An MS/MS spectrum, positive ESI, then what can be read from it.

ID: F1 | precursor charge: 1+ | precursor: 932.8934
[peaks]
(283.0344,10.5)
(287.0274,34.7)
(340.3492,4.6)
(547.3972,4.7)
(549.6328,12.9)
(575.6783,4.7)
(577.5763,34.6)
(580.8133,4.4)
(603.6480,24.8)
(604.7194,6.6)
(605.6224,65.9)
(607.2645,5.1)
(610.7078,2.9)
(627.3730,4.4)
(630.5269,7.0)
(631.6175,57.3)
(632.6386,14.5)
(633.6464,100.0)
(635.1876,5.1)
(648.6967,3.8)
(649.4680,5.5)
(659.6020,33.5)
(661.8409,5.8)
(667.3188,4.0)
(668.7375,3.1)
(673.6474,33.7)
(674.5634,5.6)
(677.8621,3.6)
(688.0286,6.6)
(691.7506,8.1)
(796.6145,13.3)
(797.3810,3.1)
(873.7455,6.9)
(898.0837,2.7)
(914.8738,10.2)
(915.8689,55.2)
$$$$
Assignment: Likely formula C60H117NO5 ([M+H]+, ion C60H118NO5+). Estimated probability 0.75. It comes off at 73.8 min.
Peak assignments: 549.6328 C39H81+; 603.6480 C42H83O+; 605.6224 C41H81O2+; 632.6386 C42H82NO2+; 633.6464 C43H85O2+; 673.6474 C45H85O3+; 915.8689 C60H115O5+ (NH3 lost)
Structure candidates for C60H117NO5 [M+H]+, most likely first: CCCCCCCCC=CCCCCCCCC(=O)OCCCCCCCCCCCCCCCCCCCCCCC(=O)NC(CO)C(O)CCCCCCCCCCCCCCCC 0.08; CCCCCCCCC=CCCCCCCCC(=O)OCCCCCCCCCCCCCCCCCCCC(=O)NC(CO)C(O)CCCCCCCCCCCCCCCCCCC 0.07; CCCCCCCCC=CCCCCCCCC(=O)OCCCCCCCCCCCCC(=O)NC(CO)C(O)CCCCCCCCCCCCCCCCCCCCCCCCCC 0.06; CCCCCCCCC=CCCCCCCCC(=O)OCCCCCCCCCCCCCCCCCCCCCCCCCCCC(=O)NC(CO)C(O)CCCCCCCCCCC 0.06; CCCCCCCCC=CCCCCCCCC(=O)OCCCCCCCCCCCCCCCCC(=O)NC(CO)C(O)CCCCCCCCCCCCCCCCCCCCCC 0.06; none of these 0.67

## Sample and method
Organism or sample type: Homo sapiens
Acquired on: LTQ Orbitrap Velos
Preparation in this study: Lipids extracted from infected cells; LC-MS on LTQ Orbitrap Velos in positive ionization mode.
Material: cells
Treatment: icSARS-CoV delta ORF6 mutant infection
Method: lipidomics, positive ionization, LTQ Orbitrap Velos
Strain: 2B4
Dose: MOI 5
Time: 72 h post-infection
Title: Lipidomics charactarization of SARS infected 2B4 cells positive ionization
